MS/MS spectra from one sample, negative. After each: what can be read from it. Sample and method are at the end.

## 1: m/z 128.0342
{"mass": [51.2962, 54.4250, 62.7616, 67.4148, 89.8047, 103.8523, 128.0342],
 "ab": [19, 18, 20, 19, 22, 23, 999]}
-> Composition C5H6NO3-; not identified further. This scan alone may not settle the call. Elutes at 8.3 min. Collision energy 30.

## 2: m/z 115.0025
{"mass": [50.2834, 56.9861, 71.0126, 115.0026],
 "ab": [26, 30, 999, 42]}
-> Likely formula C4H4O4 ([M-H]-, ion C4H3O4-). This scan alone may not settle the call. Elutes at 8.3 min. Collision energy 30.
Structure candidates for C4H4O4 [M-H]-, most likely first: Fumaric acid, O=C(O)C=CC(=O)O 33% | 3-hydroxy-4-oxobut-2-enoic acid, O=CC(O)=CC(=O)O 3% | other 64%
Annotated peaks: 71.0126 = C3H3O2- | 115.0026 = C4H3O4- precursor

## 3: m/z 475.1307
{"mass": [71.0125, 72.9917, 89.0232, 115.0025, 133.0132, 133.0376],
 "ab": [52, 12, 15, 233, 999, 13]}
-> Ion formula probably C16H27O16-. Elutes at 8.3 min. Collision energy 30.
Annotated peaks: 71.0125 = C3H3O2- | 115.0025 = C4H3O4- | 133.0132 = C4H5O5-

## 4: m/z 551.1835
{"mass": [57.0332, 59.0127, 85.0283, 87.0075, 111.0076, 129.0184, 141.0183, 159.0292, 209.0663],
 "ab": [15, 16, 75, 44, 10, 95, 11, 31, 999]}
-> Candidate ion formulas, none certain: C30H32O8P-, score 0.24. Elutes at 8.3 min. Collision energy 30.

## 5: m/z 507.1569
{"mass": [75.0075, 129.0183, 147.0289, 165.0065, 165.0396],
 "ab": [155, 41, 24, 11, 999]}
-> By mass alone: 75.0075 C2H3O3-. Candidate ion formulas, none certain: C18H27N4O13-, score 0.22. Elutes at 8.3 min. Collision energy 30.

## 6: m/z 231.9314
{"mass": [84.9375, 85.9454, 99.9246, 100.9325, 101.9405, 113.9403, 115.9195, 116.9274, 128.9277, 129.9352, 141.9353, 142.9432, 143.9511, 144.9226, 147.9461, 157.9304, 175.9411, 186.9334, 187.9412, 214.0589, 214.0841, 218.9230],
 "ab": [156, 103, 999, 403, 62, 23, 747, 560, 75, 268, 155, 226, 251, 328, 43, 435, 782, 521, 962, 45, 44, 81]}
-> Reads as inorganic or metal-containing ion. Elutes at 8.3 min. Collision energy 30.

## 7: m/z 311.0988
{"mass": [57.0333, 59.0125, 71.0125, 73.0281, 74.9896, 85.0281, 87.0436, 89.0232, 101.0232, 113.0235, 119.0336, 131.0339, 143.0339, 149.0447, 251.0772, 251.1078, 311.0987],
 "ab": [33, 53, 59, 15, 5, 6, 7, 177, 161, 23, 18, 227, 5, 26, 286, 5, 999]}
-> Composition C11H19O10-; not identified further. Elutes at 8.3 min. Collision energy 30.
Annotated peaks: 57.0333 = C3H5O- | 59.0125 = C2H3O2- | 71.0125 = C3H3O2- | 73.0281 = C3H5O2- | 89.0232 = C3H5O3- | 101.0232 = C4H5O3- | 113.0235 = C5H5O3- | 119.0336 = C4H7O4- | 131.0339 = C5H7O4- | 149.0447 = C5H9O5- | 311.0987 = C11H19O10- precursor

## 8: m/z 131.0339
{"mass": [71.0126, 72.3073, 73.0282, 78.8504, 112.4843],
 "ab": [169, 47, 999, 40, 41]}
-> Composition C5H7O4-; not identified further. Elutes at 8.3 min. Collision energy 30.
Annotated peaks: 71.0126 = C3H3O2- | 73.0282 = C3H5O2-

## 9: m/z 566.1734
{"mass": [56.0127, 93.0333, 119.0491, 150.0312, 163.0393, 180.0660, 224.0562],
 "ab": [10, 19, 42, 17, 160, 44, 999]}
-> Candidate ion formulas, none certain: C22H32NO16-, score 0.56. Under C22H32NO16-: fragment formulas: 224.0562 C10H10NO5-, 180.0660 C9H10NO3-, 163.0393 C9H7O3-, 119.0491 C8H7O-. Elutes at 8.3 min. Collision energy 30.

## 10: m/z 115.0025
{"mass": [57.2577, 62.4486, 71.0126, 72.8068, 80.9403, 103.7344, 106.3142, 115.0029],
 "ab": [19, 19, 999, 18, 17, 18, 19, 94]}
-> Likely formula C4H4O4 ([M-H]-, ion C4H3O4-). This scan alone may not settle the call. Elutes at 8.4 min. Collision energy 30.
Annotated peaks: 71.0126 = C3H3O2- | 115.0029 = C4H3O4- precursor

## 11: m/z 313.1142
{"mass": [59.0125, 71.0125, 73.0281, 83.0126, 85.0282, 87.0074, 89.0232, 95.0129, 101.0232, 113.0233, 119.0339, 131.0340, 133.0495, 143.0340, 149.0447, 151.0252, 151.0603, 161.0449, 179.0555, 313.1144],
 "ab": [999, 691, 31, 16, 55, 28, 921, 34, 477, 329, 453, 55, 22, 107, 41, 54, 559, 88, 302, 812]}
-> Losses from the precursor: C6H10O5 to 151.0603. Candidate ion formulas, none certain: C11H21O10-, score 0.59; C12H17N4O6-, score 0.37. Under C11H21O10-: main product ions: 179.0555 C6H11O6-, 161.0449 C6H9O5-, 151.0603 C5H11O5-, 149.0447 C5H9O5-, 143.0340 C6H7O4-, 131.0340 C5H7O4-, 119.0339 C4H7O4-, 113.0233 C5H5O3-, 101.0232 C4H5O3-, 89.0232 C3H5O3-, 85.0282 C4H5O2-, 71.0125 C3H3O2-, 59.0125 C2H3O2-. Elutes at 8.4 min. Collision energy 30.

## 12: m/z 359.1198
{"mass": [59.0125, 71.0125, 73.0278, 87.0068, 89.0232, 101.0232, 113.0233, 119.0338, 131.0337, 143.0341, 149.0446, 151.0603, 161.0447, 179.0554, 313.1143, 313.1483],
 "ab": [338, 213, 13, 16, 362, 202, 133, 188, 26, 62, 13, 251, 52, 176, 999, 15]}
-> Composition C12H23O12-; not identified further. Elutes at 8.4 min. Collision energy 30.
Annotated peaks: 59.0125 = C2H3O2- | 71.0125 = C3H3O2- | 89.0232 = C3H5O3- | 101.0232 = C4H5O3- | 113.0233 = C5H5O3- | 119.0338 = C4H7O4- | 143.0341 = C6H7O4- | 151.0603 = C5H11O5- | 161.0447 = C6H9O5- | 179.0554 = C6H11O6-

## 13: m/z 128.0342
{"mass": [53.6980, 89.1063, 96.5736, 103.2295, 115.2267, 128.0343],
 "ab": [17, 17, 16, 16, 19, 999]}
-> Ion formula probably C5H6NO3-. This scan alone may not settle the call. Elutes at 8.4 min. Collision energy 30.

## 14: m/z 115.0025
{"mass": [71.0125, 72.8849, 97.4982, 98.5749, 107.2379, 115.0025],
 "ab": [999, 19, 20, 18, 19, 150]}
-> Likely formula C4H4O4 ([M-H]-, ion C4H3O4-). This scan alone may not settle the call. Elutes at 8.4 min. Collision energy 30.
Structure candidates for C4H4O4 [M-H]-, most likely first: Fumaric acid, O=C(O)C=CC(=O)O 14% | other 86%
Annotated peaks: 71.0125 = C3H3O2- | 115.0025 = C4H3O4- precursor

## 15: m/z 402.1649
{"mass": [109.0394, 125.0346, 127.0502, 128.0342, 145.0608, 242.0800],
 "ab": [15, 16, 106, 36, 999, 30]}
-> Candidate ion formulas, none certain: C20H24N3O6-, score 0.18. Elutes at 8.5 min. Collision energy 30.

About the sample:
Organism or sample type: Arabidopsis thaliana
Mass spectrometer: Thermo Q Exactive HF hybrid Orbitrap
Sample: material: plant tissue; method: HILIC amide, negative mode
Dataset: Arabidopsis Nit1 knockout metabolomics
